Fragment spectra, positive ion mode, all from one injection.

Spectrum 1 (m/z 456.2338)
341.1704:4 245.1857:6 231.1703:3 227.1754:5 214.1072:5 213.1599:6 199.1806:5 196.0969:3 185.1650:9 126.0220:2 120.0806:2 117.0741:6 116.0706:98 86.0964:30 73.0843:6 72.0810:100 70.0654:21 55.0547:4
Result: Small ions: 116.0706 C5H10NO2+, 86.0964 C5H12N+, 72.0810 C4H10N+, 70.0654 C4H8N+. Commonly read as 86.0964 (leucine or isoleucine immonium), 70.0654 (proline immonium), though other structures fit. Ranked ion formulas (unconfirmed): C21H34N3O8+ (score 0.13, explains 92%). Retention 183 s.

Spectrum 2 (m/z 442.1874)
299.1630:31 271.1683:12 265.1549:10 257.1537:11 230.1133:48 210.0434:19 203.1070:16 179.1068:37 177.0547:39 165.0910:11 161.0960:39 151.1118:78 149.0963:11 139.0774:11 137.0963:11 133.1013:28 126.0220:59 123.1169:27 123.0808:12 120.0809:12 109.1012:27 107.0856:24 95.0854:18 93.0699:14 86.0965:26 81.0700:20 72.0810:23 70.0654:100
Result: Small ions: 133.1013 C10H13+, 123.1169 C9H15+, 120.0809 C8H10N+, 109.1012 C8H13+, 107.0856 C8H11+, 95.0854 C7H11+, 93.0699 C7H9+, 86.0965 C5H12N+, 81.0700 C6H9+, 72.0810 C4H10N+, 70.0654 C4H8N+. Commonly read as 86.0965 (leucine or isoleucine immonium), 70.0654 (proline immonium), though other structures fit. Ranked ion formulas (unconfirmed): C21H32NO7S+ (score 0.15, explains 100%). Retention 193 s.

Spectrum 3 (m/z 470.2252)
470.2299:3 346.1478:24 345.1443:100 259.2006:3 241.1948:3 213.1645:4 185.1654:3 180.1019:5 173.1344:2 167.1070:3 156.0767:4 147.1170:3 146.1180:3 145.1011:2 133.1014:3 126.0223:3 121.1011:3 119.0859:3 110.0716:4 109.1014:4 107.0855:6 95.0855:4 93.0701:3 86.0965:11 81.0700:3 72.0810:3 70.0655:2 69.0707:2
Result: Small ions: 107.0855 C8H11+, 86.0965 C5H12N+. Retention 212 s.

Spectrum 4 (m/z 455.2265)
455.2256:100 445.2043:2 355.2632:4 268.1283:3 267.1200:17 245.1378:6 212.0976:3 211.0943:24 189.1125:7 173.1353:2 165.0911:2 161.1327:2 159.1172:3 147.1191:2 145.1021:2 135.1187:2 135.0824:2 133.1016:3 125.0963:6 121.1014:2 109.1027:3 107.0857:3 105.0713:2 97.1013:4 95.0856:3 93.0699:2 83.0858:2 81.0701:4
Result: Best ion formula, uncertain: C21H36NaO9+. Retention 242 s.
Annotated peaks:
81.0701 C6H9+
83.0858 C6H11+
93.0699 C7H9+
95.0856 C7H11+
97.1013 C7H13+
107.0857 C8H11+
121.1014 C9H13+
125.0963 C8H13O+
133.1016 C10H13+
145.1021 C11H13+
159.1172 C12H15+
161.1327 C12H17+
165.0911 C10H13O2+
189.1125 C9H17O4+
211.0943 C9H16NaO4+
267.1200 C12H20NaO5+
455.2256 C21H36NaO9+ (precursor)

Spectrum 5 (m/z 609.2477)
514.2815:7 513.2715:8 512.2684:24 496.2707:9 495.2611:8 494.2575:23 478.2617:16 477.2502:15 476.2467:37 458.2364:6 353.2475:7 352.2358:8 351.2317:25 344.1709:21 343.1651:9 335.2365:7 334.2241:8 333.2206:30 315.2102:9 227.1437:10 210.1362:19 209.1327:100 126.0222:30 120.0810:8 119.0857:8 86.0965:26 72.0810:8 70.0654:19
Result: Likely formula C26H41NO10S2 ([M+NH4]+, ion C26H45N2O10S2+). This scan alone may not settle the call. Retention 177 s.
Annotated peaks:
70.0654 C4H8N+
72.0810 C4H10N+
86.0965 C5H12N+
119.0857 C9H11+
120.0810 C8H10N+
126.0222 C2H8NO3S+
227.1437 C16H19O+
478.2617 C22H40NO10+
494.2575 C23H44NO6S2+
512.2684 C26H42NO7S+ loss of H3NO3S
514.2815 C26H44NO7S+ loss of HNO3S

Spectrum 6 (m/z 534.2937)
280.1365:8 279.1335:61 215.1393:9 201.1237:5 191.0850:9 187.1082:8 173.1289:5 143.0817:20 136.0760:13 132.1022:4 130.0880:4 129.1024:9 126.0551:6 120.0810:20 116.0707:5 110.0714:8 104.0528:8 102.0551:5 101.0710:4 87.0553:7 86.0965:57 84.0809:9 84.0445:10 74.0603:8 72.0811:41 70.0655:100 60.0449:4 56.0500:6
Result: Ion formula C26H40N5O7+; adduct and structure open. This scan alone may not settle the call. Retention 140 s.
Annotated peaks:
56.0500 C3H6N+
60.0449 C2H6NO+
70.0655 C4H8N+
72.0811 C4H10N+
74.0603 C3H8NO+
84.0445 C4H6NO+
84.0809 C5H10N+
86.0965 C5H12N+
87.0553 C3H7N2O+
101.0710 C4H9N2O+
102.0551 C4H8NO2+
110.0714 C5H8N3+
116.0707 C5H10NO2+
120.0810 C8H10N+
126.0551 C6H8NO2+
129.1024 C6H13N2O+
132.1022 C6H14NO2+
136.0760 C8H10NO+
143.0817 C6H11N2O2+
173.1289 C8H17N2O2+
187.1082 C8H15N2O3+
191.0850 C15H11+
201.1237 C9H17N2O3+
215.1393 C10H19N2O3+
279.1335 C14H19N2O4+

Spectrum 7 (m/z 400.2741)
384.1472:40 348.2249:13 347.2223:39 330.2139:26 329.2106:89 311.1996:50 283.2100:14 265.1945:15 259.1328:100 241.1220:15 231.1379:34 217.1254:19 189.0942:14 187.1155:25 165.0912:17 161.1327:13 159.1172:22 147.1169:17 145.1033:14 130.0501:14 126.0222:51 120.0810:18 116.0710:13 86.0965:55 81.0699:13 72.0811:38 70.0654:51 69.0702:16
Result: Small ions: 161.1327 C12H17+, 159.1172 C12H15+, 147.1169 C11H15+, 130.0501 C5H8NO3+, 120.0810 C8H10N+, 116.0710 C5H10NO2+, 86.0965 C5H12N+, 81.0699 C6H9+, 72.0811 C4H10N+, 70.0654 C4H8N+, 69.0702 C5H9+. Commonly read as 120.0810 (phenylalanine immonium), 86.0965 (leucine or isoleucine immonium), 70.0654 (proline immonium), though other structures fit. Retention 178 s.

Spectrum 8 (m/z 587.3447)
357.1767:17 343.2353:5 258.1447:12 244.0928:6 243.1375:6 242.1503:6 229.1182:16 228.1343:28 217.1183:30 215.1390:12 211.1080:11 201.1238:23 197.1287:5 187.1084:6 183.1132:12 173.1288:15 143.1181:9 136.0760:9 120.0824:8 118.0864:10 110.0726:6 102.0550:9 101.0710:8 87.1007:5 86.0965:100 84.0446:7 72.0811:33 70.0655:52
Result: Best ion formula, uncertain: C26H47N6O9+. Retention 146 s.
Annotated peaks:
70.0655 C4H8N+
72.0811 C4H10N+
84.0446 C4H6NO+
86.0965 C5H12N+
101.0710 C4H9N2O+
102.0550 C4H8NO2+
118.0864 C5H12NO2+
136.0760 C8H10NO+
143.1181 C7H15N2O+
173.1288 C8H17N2O2+
183.1132 C9H15N2O2+
187.1084 C8H15N2O3+
197.1287 C10H17N2O2+
201.1238 C9H17N2O3+
211.1080 C10H15N2O3+
215.1390 C10H19N2O3+
228.1343 C10H18N3O3+
242.1503 C11H20N3O3+
243.1375 C16H19O2+
244.0928 C9H14N3O5+
258.1447 C11H20N3O4+
357.1767 C15H25N4O6+

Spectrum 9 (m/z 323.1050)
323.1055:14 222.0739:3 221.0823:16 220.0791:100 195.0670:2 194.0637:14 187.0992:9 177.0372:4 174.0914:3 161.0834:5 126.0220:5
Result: Precursor loses C5H7NO3 to 194.0637. Ranked ion formulas (unconfirmed): C15H19N2O4S+ (score 0.36, explains 94%). Retention 183 s.

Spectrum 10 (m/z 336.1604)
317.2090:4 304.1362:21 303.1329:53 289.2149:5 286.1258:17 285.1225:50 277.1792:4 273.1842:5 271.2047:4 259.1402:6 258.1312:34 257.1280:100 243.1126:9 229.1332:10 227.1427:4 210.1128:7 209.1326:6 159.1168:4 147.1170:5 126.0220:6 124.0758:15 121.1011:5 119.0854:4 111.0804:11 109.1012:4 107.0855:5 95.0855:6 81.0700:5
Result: Likely calcium adduct ion: CaC17H28O4+. Retention 187 s.

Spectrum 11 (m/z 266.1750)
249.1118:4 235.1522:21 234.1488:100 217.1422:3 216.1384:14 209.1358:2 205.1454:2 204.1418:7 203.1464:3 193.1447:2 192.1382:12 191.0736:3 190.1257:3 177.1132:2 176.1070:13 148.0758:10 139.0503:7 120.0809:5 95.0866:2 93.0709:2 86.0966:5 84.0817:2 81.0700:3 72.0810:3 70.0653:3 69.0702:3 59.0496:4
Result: Likely formula C15H23NO3 ([M+H]+, ion C15H24NO3+). Retention 158 s.
Annotated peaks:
86.0966 C5H12N+
120.0809 C8H10N+
148.0758 C9H10NO+
176.1070 C11H14NO+ loss of C4H10O2
192.1382 C12H18NO+ loss of C3H6O2
216.1384 C14H18NO+ loss of CH6O2
234.1488 C14H20NO2+ loss of CH4O

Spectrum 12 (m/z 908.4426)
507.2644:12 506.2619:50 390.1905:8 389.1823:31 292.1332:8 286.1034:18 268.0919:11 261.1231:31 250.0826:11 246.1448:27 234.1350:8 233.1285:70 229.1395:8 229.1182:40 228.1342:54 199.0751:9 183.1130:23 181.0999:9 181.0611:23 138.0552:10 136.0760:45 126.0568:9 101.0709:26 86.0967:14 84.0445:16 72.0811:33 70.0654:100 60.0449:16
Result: Best ion formula, uncertain: C40H62N9O15+. Retention 142 s.
Annotated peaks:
60.0449 C2H6NO+
70.0654 C4H8N+
72.0811 C4H10N+
84.0445 C4H6NO+
86.0967 C5H12N+
101.0709 C4H9N2O+
136.0760 C8H10NO+
138.0552 C7H8NO2+
181.0611 C8H9N2O3+
181.0999 C14H13+
183.1130 C9H15N2O2+
199.0751 C13H11O2+
228.1342 C10H18N3O3+
233.1285 C13H17N2O2+
261.1231 C14H17N2O3+

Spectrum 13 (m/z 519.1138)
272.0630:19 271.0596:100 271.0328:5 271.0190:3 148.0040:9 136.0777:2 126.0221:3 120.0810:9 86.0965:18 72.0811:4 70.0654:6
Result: Small ions: 120.0810 C8H10N+, 86.0965 C5H12N+, 70.0654 C4H8N+. Commonly read as 86.0965 (leucine or isoleucine immonium), though other structures fit. Retention 183 s.

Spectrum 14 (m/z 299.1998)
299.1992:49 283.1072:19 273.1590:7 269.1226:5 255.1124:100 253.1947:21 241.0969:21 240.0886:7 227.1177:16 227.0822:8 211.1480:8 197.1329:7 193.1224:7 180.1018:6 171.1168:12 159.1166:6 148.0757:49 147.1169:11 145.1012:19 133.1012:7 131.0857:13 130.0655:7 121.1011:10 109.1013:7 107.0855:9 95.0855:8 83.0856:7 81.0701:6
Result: Best ion formula, uncertain: C20H27O2+. Much of the strong signal is not assigned to this ion. Retention 184 s.

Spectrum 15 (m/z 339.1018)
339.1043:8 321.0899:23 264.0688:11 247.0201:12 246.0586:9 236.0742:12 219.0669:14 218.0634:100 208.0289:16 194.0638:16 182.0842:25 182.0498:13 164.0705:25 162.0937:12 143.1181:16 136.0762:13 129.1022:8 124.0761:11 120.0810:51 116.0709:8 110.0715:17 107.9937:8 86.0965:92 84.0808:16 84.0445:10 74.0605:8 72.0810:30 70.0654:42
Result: Precursor loses H2O to 321.0899, C2H5NO2 to 264.0688. Small ions: 120.0810 C8H10N+, 116.0709 C5H10NO2+, 86.0965 C5H12N+, 84.0808 C5H10N+, 84.0445 C4H6NO+, 74.0605 C3H8NO+, 72.0810 C4H10N+, 70.0654 C4H8N+. Commonly read as 120.0810 (phenylalanine immonium), 86.0965 (leucine or isoleucine immonium), 84.0808 (lysine or pipecolate immonium), though other structures fit. Ranked ion formulas (unconfirmed): C15H19N2O5S+ (score 0.42, explains 97%). Retention 152 s.

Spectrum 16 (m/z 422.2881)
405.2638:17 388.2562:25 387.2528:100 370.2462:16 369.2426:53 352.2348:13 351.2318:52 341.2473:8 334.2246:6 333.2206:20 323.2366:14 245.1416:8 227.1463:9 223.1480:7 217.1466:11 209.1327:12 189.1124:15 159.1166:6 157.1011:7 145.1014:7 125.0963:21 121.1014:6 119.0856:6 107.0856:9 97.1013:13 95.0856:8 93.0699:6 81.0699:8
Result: Tentatively 3a-7,12-diketo-cholanic-acid, CC(CCC(=O)O)C1CCC2C3C(=O)CC4CC(O)CCC4(C)C3CC(=O)C12C or a related isomer (C24H36O5, [M+NH4]+). Retention 234 s.
Annotated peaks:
81.0699 C6H9+
93.0699 C7H9+
95.0856 C7H11+
97.1013 C7H13+
107.0856 C8H11+
119.0856 C9H11+
121.1014 C9H13+
125.0963 C8H13O+
145.1014 C11H13+
157.1011 C12H13+
159.1166 C12H15+
189.1124 C9H17O4+
209.1327 C16H17+
223.1480 C17H19+
323.2366 C23H31O+ loss of CH9NO4
333.2206 C24H29O+ loss of H11NO4
341.2473 C23H33O2+ loss of CH7NO3
351.2318 C24H31O2+ loss of H9NO3
369.2426 C24H33O3+ loss of 2 H2O + NH3
387.2528 C24H35O4+ loss of H2O + NH3
405.2638 C24H37O5+ loss of NH3
Chance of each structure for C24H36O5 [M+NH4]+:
34% 3a-7,12-diketo-cholanic-acid, CC(CCC(=O)O)C1CCC2C3C(=O)CC4CC(O)CCC4(C)C3CC(=O)C12C
5% 3alpha-Hydroxy-1,7-dioxo-5beta-cholan-24-oic Acid, CC(CCC(=O)O)C1CCC2C3C(=O)CC4CC(O)CC(=O)C4(C)C3CCC12C
3% CC(CCC(=O)O)C1CCC2C3CC(=O)C4CC(=O)CCC4(C)C3CC(O)C12C
58% not listed

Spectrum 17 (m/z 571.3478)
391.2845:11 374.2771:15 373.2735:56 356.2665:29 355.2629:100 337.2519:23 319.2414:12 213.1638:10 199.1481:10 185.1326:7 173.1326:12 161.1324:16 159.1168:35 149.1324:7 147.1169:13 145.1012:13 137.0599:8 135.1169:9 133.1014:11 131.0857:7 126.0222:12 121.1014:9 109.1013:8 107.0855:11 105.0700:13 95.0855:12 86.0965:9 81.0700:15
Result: Likely formula C30H50O10 ([M+H]+, ion C30H51O10+). Class: Steroids and steroid derivatives. Retention 217 s.
Annotated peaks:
81.0700 C6H9+
95.0855 C7H11+
105.0700 C8H9+
107.0855 C8H11+
109.1013 C8H13+
121.1014 C9H13+
131.0857 C10H11+
133.1014 C10H13+
135.1169 C10H15+
137.0599 C8H9O2+
145.1012 C11H13+
147.1169 C11H15+
149.1324 C11H17+
159.1168 C12H15+
161.1324 C12H17+
173.1326 C13H17+
185.1326 C14H17+
199.1481 C15H19+
213.1638 C16H21+
373.2735 C24H37O3+
391.2845 C24H39O4+
Chance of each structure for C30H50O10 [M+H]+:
10% CC(CCC(=O)O)C1CCC2C3C(O)C(O)C4CC(OC5OC(CO)C(O)C(O)C5O)CCC4(C)C3CCC12C
6% CC(CCC(=O)O)C1CCC2C3C(O)C(OC4OC(CO)C(O)C(O)C4O)C4CC(O)CCC4(C)C3CCC12C (in silico)
84% not listed

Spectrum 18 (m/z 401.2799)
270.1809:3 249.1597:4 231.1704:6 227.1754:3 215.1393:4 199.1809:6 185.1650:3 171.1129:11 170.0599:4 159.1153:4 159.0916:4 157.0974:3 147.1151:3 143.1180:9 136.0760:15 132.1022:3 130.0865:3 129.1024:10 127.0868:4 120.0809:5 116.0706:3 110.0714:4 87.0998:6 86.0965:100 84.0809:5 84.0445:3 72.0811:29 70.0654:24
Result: Small ions: 120.0809 C8H10N+, 86.0965 C5H12N+, 84.0809 C5H10N+, 72.0811 C4H10N+, 70.0654 C4H8N+. Commonly read as 86.0965 (leucine or isoleucine immonium), 70.0654 (proline immonium), though other structures fit. Ranked ion formulas (unconfirmed): C24H37N2O3+ (score 0.40, explains 93%). Retention 151 s.

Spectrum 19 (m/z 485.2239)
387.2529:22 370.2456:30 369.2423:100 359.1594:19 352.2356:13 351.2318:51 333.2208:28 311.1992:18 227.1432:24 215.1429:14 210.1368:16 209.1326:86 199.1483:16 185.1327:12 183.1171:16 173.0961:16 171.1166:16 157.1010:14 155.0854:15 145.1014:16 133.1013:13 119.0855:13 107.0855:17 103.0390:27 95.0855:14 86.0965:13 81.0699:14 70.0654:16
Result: Small ions: 171.1166 C13H15+, 157.1010 C12H13+, 155.0854 C12H11+, 145.1014 C11H13+, 133.1013 C10H13+, 119.0855 C9H11+, 107.0855 C8H11+, 103.0390 C4H7O3+, 95.0855 C7H11+, 86.0965 C5H12N+, 81.0699 C6H9+, 70.0654 C4H8N+. Commonly read as 70.0654 (proline immonium), though other structures fit. Retention 211 s.

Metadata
Source: Mus musculus
MS platform: Q-Exactive
Preparation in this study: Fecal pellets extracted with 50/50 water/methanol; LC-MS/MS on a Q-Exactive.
Sample: genotype: LDLR knockout; medium: high-fat diet; setting: On counter; latitude and longitude as deposited: 32.84 N, 117.26 W; dose: 6 weeks; treatment: room air control; material: feces; extract: 50/50 water/methanol; cage: 7; time: collection 4
Data set: Mouse Fecal Metabolites
